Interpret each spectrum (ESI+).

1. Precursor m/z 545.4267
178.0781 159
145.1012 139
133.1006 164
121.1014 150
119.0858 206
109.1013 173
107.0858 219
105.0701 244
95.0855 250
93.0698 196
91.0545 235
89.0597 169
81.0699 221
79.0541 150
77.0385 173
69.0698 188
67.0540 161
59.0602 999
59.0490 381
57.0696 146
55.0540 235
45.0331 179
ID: Fragments with one fitting formula: 145.1012 C11H13+, 121.1014 C9H13+, 119.0858 C9H11+, 109.1013 C8H13+, 107.0858 C8H11+, 105.0701 C8H9+, 95.0855 C7H11+, 93.0698 C7H9+, 91.0545 C7H7+, 89.0597 C4H9O2+, 81.0699 C6H9+, 79.0541 C6H7+, 77.0385 C6H5+, 69.0698 C5H9+, 67.0540 C5H7+, 59.0602 C2H7N2+, 59.0490 C3H7O+, 57.0696 C4H9+, 55.0540 C4H7+, 45.0331 C2H5O+. Commonly read as 91.0545 (benzyl or tropylium), 89.0597 (polyethylene glycol unit), though other structures fit. Candidate ion formulas, none certain: C28H57N4O6+ (score 0.36, explains 96%). RT = 754 s

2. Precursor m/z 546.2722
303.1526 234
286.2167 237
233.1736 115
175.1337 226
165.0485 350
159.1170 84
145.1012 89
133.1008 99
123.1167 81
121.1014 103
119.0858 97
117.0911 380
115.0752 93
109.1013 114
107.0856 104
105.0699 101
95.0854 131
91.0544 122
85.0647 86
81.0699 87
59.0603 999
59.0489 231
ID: Fragments with one fitting formula: 159.1170 C12H15+, 145.1012 C11H13+, 123.1167 C9H15+, 121.1014 C9H13+, 119.0858 C9H11+, 117.0911 C6H13O2+, 115.0752 C6H11O2+, 109.1013 C8H13+, 107.0856 C8H11+, 105.0699 C8H9+, 95.0854 C7H11+, 91.0544 C7H7+, 85.0647 C5H9O+, 81.0699 C6H9+, 59.0603 C2H7N2+, 59.0489 C3H7O+. RT = 769 s

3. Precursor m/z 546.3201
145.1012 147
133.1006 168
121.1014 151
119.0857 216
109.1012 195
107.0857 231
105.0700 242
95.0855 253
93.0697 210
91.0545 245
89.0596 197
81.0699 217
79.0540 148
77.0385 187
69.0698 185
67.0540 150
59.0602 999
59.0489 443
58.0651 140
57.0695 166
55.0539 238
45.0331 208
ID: Fragments with one fitting formula: 145.1012 C11H13+, 121.1014 C9H13+, 119.0857 C9H11+, 109.1012 C8H13+, 107.0857 C8H11+, 105.0700 C8H9+, 95.0855 C7H11+, 93.0697 C7H9+, 91.0545 C7H7+, 89.0596 C4H9O2+, 81.0699 C6H9+, 79.0540 C6H7+, 77.0385 C6H5+, 69.0698 C5H9+, 67.0540 C5H7+, 59.0602 C2H7N2+, 59.0489 C3H7O+, 58.0651 C3H8N+, 57.0695 C4H9+, 55.0539 C4H7+, 45.0331 C2H5O+. Commonly read as 91.0545 (benzyl or tropylium), 89.0596 (polyethylene glycol unit), though other structures fit. Candidate ion formulas, none certain: C26H48N3O7S+ (score 0.09, explains 96%). RT = 752 s

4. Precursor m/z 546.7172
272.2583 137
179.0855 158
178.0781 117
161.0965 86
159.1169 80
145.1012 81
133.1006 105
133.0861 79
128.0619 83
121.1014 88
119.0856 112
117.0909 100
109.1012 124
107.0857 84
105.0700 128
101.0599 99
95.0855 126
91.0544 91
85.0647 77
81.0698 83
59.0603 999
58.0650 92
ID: Fragments with one fitting formula: 159.1169 C12H15+, 145.1012 C11H13+, 121.1014 C9H13+, 119.0856 C9H11+, 117.0909 C6H13O2+, 109.1012 C8H13+, 107.0857 C8H11+, 105.0700 C8H9+, 101.0599 C5H9O2+, 95.0855 C7H11+, 91.0544 C7H7+, 85.0647 C5H9O+, 81.0698 C6H9+, 59.0603 C2H7N2+, 58.0650 C3H8N+. RT = 754 s

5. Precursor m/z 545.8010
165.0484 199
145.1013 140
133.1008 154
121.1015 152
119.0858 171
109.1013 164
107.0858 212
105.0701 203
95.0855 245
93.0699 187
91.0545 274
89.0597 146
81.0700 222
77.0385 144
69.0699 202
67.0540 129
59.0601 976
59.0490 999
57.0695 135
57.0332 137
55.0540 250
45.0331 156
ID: Fragments with one fitting formula: 145.1013 C11H13+, 121.1015 C9H13+, 119.0858 C9H11+, 109.1013 C8H13+, 107.0858 C8H11+, 105.0701 C8H9+, 95.0855 C7H11+, 93.0699 C7H9+, 91.0545 C7H7+, 89.0597 C4H9O2+, 81.0700 C6H9+, 77.0385 C6H5+, 69.0699 C5H9+, 67.0540 C5H7+, 59.0601 C2H7N2+, 59.0490 C3H7O+, 57.0695 C4H9+, 57.0332 C3H5O+, 55.0540 C4H7+, 45.0331 C2H5O+. Commonly read as 91.0545 (benzyl or tropylium), though other structures fit. RT = 770 s

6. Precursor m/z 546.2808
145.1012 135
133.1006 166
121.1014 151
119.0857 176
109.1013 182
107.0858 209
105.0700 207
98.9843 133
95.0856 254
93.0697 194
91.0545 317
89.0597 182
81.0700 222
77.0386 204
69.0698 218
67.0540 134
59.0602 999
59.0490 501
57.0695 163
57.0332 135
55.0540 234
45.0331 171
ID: Fragments with one fitting formula: 145.1012 C11H13+, 121.1014 C9H13+, 119.0857 C9H11+, 109.1013 C8H13+, 107.0858 C8H11+, 105.0700 C8H9+, 95.0856 C7H11+, 93.0697 C7H9+, 91.0545 C7H7+, 89.0597 C4H9O2+, 81.0700 C6H9+, 77.0386 C6H5+, 69.0698 C5H9+, 67.0540 C5H7+, 59.0602 C2H7N2+, 59.0490 C3H7O+, 57.0695 C4H9+, 57.0332 C3H5O+, 55.0540 C4H7+, 45.0331 C2H5O+. Commonly read as 91.0545 (benzyl or tropylium), 89.0597 (polyethylene glycol unit), though other structures fit. Candidate ion formulas, none certain: C28H40N3O8+ (score 0.39, explains 96%). RT = 778 s

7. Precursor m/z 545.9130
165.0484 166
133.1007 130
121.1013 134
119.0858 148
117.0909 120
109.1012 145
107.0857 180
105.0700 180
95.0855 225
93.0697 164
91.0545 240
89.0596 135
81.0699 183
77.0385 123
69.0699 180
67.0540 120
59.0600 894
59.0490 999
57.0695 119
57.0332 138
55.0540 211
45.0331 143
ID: Fragments with one fitting formula: 121.1013 C9H13+, 119.0858 C9H11+, 117.0909 C6H13O2+, 109.1012 C8H13+, 107.0857 C8H11+, 105.0700 C8H9+, 95.0855 C7H11+, 93.0697 C7H9+, 91.0545 C7H7+, 89.0596 C4H9O2+, 81.0699 C6H9+, 77.0385 C6H5+, 69.0699 C5H9+, 67.0540 C5H7+, 59.0600 C2H7N2+, 59.0490 C3H7O+, 57.0695 C4H9+, 57.0332 C3H5O+, 55.0540 C4H7+, 45.0331 C2H5O+. Commonly read as 91.0545 (benzyl or tropylium), though other structures fit. RT = 771 s

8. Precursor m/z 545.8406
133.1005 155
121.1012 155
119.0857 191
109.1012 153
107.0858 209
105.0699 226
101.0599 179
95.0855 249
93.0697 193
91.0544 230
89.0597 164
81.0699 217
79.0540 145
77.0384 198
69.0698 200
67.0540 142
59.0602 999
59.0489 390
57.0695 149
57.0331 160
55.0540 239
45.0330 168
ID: Fragments with one fitting formula: 121.1012 C9H13+, 119.0857 C9H11+, 109.1012 C8H13+, 107.0858 C8H11+, 105.0699 C8H9+, 101.0599 C5H9O2+, 95.0855 C7H11+, 93.0697 C7H9+, 91.0544 C7H7+, 89.0597 C4H9O2+, 81.0699 C6H9+, 79.0540 C6H7+, 77.0384 C6H5+, 69.0698 C5H9+, 67.0540 C5H7+, 59.0602 C2H7N2+, 59.0489 C3H7O+, 57.0695 C4H9+, 57.0331 C3H5O+, 55.0540 C4H7+. Commonly read as 91.0544 (benzyl or tropylium), 89.0597 (polyethylene glycol unit), though other structures fit. RT = 758 s

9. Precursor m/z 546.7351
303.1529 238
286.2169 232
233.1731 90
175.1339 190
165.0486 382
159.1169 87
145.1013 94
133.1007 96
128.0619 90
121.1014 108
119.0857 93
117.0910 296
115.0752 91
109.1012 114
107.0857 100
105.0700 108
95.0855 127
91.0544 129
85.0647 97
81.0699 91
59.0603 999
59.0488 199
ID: Fragments with one fitting formula: 159.1169 C12H15+, 145.1013 C11H13+, 121.1014 C9H13+, 119.0857 C9H11+, 117.0910 C6H13O2+, 115.0752 C6H11O2+, 109.1012 C8H13+, 107.0857 C8H11+, 105.0700 C8H9+, 95.0855 C7H11+, 91.0544 C7H7+, 85.0647 C5H9O+, 81.0699 C6H9+, 59.0603 C2H7N2+, 59.0488 C3H7O+. RT = 768 s

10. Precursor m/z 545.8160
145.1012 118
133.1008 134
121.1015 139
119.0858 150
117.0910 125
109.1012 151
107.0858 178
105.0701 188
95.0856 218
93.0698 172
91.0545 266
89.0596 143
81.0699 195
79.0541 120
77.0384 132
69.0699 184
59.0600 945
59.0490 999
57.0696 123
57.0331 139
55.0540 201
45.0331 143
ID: Fragments with one fitting formula: 145.1012 C11H13+, 121.1015 C9H13+, 119.0858 C9H11+, 117.0910 C6H13O2+, 109.1012 C8H13+, 107.0858 C8H11+, 105.0701 C8H9+, 95.0856 C7H11+, 93.0698 C7H9+, 91.0545 C7H7+, 89.0596 C4H9O2+, 81.0699 C6H9+, 79.0541 C6H7+, 77.0384 C6H5+, 69.0699 C5H9+, 59.0600 C2H7N2+, 59.0490 C3H7O+, 57.0696 C4H9+, 57.0331 C3H5O+, 55.0540 C4H7+, 45.0331 C2H5O+. Commonly read as 91.0545 (benzyl or tropylium), though other structures fit. RT = 772 s

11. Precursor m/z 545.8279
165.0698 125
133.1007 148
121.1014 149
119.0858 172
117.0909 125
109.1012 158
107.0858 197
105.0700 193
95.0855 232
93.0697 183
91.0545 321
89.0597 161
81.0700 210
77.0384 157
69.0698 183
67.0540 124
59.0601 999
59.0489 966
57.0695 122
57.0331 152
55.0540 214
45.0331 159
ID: Fragments with one fitting formula: 121.1014 C9H13+, 119.0858 C9H11+, 117.0909 C6H13O2+, 109.1012 C8H13+, 107.0858 C8H11+, 105.0700 C8H9+, 95.0855 C7H11+, 93.0697 C7H9+, 91.0545 C7H7+, 89.0597 C4H9O2+, 81.0700 C6H9+, 77.0384 C6H5+, 69.0698 C5H9+, 67.0540 C5H7+, 59.0601 C2H7N2+, 59.0489 C3H7O+, 57.0695 C4H9+, 57.0331 C3H5O+, 55.0540 C4H7+, 45.0331 C2H5O+. Commonly read as 91.0545 (benzyl or tropylium), 89.0597 (polyethylene glycol unit), though other structures fit. RT = 774 s

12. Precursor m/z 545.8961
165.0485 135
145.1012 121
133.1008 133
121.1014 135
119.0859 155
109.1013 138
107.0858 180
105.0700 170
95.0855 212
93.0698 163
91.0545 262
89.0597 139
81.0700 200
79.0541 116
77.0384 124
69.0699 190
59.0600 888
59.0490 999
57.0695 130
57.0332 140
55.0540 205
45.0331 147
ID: Fragments with one fitting formula: 145.1012 C11H13+, 121.1014 C9H13+, 119.0859 C9H11+, 109.1013 C8H13+, 107.0858 C8H11+, 105.0700 C8H9+, 95.0855 C7H11+, 93.0698 C7H9+, 91.0545 C7H7+, 89.0597 C4H9O2+, 81.0700 C6H9+, 79.0541 C6H7+, 77.0384 C6H5+, 69.0699 C5H9+, 59.0600 C2H7N2+, 59.0490 C3H7O+, 57.0695 C4H9+, 57.0332 C3H5O+, 55.0540 C4H7+, 45.0331 C2H5O+. Commonly read as 91.0545 (benzyl or tropylium), though other structures fit. RT = 771 s

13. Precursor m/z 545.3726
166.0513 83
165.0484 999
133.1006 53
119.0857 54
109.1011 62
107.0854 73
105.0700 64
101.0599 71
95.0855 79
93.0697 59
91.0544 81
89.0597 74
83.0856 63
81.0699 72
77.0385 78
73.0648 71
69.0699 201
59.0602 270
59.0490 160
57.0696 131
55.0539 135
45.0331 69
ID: Fragments with one fitting formula: 119.0857 C9H11+, 109.1011 C8H13+, 107.0854 C8H11+, 105.0700 C8H9+, 101.0599 C5H9O2+, 95.0855 C7H11+, 93.0697 C7H9+, 91.0544 C7H7+, 89.0597 C4H9O2+, 83.0856 C6H11+, 81.0699 C6H9+, 77.0385 C6H5+, 73.0648 C4H9O+, 69.0699 C5H9+, 59.0602 C2H7N2+, 59.0490 C3H7O+, 57.0696 C4H9+, 55.0539 C4H7+, 45.0331 C2H5O+. RT = 781 s

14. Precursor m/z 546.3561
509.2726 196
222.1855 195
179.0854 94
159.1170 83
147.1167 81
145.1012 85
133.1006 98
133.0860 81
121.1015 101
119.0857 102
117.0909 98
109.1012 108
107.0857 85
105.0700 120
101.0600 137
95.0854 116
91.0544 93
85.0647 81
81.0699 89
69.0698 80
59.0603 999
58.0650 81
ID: Fragments with one fitting formula: 159.1170 C12H15+, 147.1167 C11H15+, 145.1012 C11H13+, 121.1015 C9H13+, 119.0857 C9H11+, 117.0909 C6H13O2+, 109.1012 C8H13+, 107.0857 C8H11+, 105.0700 C8H9+, 101.0600 C5H9O2+, 95.0854 C7H11+, 91.0544 C7H7+, 85.0647 C5H9O+, 81.0699 C6H9+, 69.0698 C5H9+, 59.0603 C2H7N2+, 58.0650 C3H8N+. RT = 756 s

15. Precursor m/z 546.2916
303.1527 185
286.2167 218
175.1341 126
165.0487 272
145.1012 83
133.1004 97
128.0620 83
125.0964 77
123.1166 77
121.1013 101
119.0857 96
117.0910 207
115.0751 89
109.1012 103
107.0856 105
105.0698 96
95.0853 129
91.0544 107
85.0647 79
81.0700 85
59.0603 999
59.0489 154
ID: Best ion formula, uncertain: C27H40N5O7+. The call may need more than this one scan. RT = 767 s.
Peak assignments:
59.0489 C3H7O+
59.0603 C2H7N2+
81.0700 C6H9+
85.0647 C5H9O+
91.0544 C7H7+
95.0853 C7H11+
105.0698 C8H9+
107.0856 C8H11+
109.1012 C8H13+
115.0751 C6H11O2+
117.0910 C6H13O2+
119.0857 C9H11+
121.1013 C9H13+
123.1166 C9H15+
125.0964 C8H13O+
145.1012 C11H13+
286.2167 C19H28NO+

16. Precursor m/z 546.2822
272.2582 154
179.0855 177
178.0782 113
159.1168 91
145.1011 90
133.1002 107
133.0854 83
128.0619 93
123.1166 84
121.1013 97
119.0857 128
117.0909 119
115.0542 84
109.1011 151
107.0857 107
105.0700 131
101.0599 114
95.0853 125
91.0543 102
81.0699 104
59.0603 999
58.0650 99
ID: Fragments with one fitting formula: 159.1168 C12H15+, 145.1011 C11H13+, 123.1166 C9H15+, 121.1013 C9H13+, 119.0857 C9H11+, 117.0909 C6H13O2+, 115.0542 C9H7+, 109.1011 C8H13+, 107.0857 C8H11+, 105.0700 C8H9+, 101.0599 C5H9O2+, 95.0853 C7H11+, 91.0543 C7H7+, 81.0699 C6H9+, 59.0603 C2H7N2+, 58.0650 C3H8N+. RT = 753 s

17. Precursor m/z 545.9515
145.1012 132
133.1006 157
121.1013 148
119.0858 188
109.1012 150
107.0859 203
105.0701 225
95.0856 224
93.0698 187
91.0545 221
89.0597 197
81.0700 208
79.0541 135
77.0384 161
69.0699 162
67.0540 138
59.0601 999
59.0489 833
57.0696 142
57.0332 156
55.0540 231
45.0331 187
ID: Fragments with one fitting formula: 145.1012 C11H13+, 121.1013 C9H13+, 119.0858 C9H11+, 109.1012 C8H13+, 107.0859 C8H11+, 105.0701 C8H9+, 95.0856 C7H11+, 93.0698 C7H9+, 91.0545 C7H7+, 89.0597 C4H9O2+, 81.0700 C6H9+, 79.0541 C6H7+, 77.0384 C6H5+, 69.0699 C5H9+, 67.0540 C5H7+, 59.0601 C2H7N2+, 59.0489 C3H7O+, 57.0696 C4H9+, 57.0332 C3H5O+, 55.0540 C4H7+, 45.0331 C2H5O+. Commonly read as 91.0545 (benzyl or tropylium), 89.0597 (polyethylene glycol unit), though other structures fit. RT = 750 s

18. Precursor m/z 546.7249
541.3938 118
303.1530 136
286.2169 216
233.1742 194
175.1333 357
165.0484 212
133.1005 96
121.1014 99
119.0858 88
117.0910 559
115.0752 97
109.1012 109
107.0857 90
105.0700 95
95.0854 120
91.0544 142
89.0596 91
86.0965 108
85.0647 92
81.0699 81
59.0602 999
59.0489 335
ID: Fragments with one fitting formula: 121.1014 C9H13+, 119.0858 C9H11+, 117.0910 C6H13O2+, 115.0752 C6H11O2+, 109.1012 C8H13+, 107.0857 C8H11+, 105.0700 C8H9+, 95.0854 C7H11+, 91.0544 C7H7+, 89.0596 C4H9O2+, 86.0965 C5H12N+, 85.0647 C5H9O+, 81.0699 C6H9+, 59.0602 C2H7N2+, 59.0489 C3H7O+. RT = 772 s

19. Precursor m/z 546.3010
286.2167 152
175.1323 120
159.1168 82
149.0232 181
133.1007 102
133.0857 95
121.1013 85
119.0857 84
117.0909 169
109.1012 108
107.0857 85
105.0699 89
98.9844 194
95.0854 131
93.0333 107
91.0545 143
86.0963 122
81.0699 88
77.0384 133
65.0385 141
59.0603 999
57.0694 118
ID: Fragments with one fitting formula: 159.1168 C12H15+, 121.1013 C9H13+, 119.0857 C9H11+, 117.0909 C6H13O2+, 109.1012 C8H13+, 107.0857 C8H11+, 105.0699 C8H9+, 95.0854 C7H11+, 93.0333 C6H5O+, 91.0545 C7H7+, 86.0963 C5H12N+, 81.0699 C6H9+, 77.0384 C6H5+, 65.0385 C5H5+, 59.0603 C2H7N2+. RT = 777 s

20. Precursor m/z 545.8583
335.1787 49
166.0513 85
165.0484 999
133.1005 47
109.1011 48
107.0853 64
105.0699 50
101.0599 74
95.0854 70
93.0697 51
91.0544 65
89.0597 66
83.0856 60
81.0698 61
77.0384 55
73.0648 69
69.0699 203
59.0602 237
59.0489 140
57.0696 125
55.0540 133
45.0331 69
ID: Fragments with one fitting formula: 107.0853 C8H11+, 105.0699 C8H9+, 101.0599 C5H9O2+, 95.0854 C7H11+, 93.0697 C7H9+, 91.0544 C7H7+, 89.0597 C4H9O2+, 83.0856 C6H11+, 81.0698 C6H9+, 77.0384 C6H5+, 73.0648 C4H9O+, 69.0699 C5H9+, 59.0602 C2H7N2+, 59.0489 C3H7O+, 57.0696 C4H9+, 55.0540 C4H7+, 45.0331 C2H5O+. RT = 783 s

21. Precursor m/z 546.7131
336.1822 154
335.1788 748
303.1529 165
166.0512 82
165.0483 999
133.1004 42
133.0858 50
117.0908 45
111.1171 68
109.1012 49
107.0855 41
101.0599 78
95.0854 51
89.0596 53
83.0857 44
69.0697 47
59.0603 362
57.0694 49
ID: Fragments with one fitting formula: 111.1171 C8H15+, 101.0599 C5H9O2+, 95.0854 C7H11+, 89.0596 C4H9O2+, 59.0603 C2H7N2+. RT = 784 s

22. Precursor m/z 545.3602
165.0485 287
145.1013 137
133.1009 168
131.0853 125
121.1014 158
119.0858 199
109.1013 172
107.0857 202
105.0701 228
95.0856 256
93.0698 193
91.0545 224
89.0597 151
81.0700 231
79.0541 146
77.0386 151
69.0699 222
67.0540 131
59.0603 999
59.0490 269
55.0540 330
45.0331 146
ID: Fragments with one fitting formula: 145.1013 C11H13+, 131.0853 C10H11+, 121.1014 C9H13+, 119.0858 C9H11+, 109.1013 C8H13+, 107.0857 C8H11+, 105.0701 C8H9+, 95.0856 C7H11+, 93.0698 C7H9+, 91.0545 C7H7+, 89.0597 C4H9O2+, 81.0700 C6H9+, 79.0541 C6H7+, 77.0386 C6H5+, 69.0699 C5H9+, 67.0540 C5H7+, 59.0603 C2H7N2+, 59.0490 C3H7O+, 55.0540 C4H7+, 45.0331 C2H5O+. Commonly read as 91.0545 (benzyl or tropylium), 89.0597 (polyethylene glycol unit), though other structures fit. Candidate ion formulas, none certain: C28H53N2O6S+ (score 0.09, explains 100%). RT = 761 s

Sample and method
Organism listed for the study: Water
Sample: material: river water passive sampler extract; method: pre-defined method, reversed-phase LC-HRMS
Keywords: Network
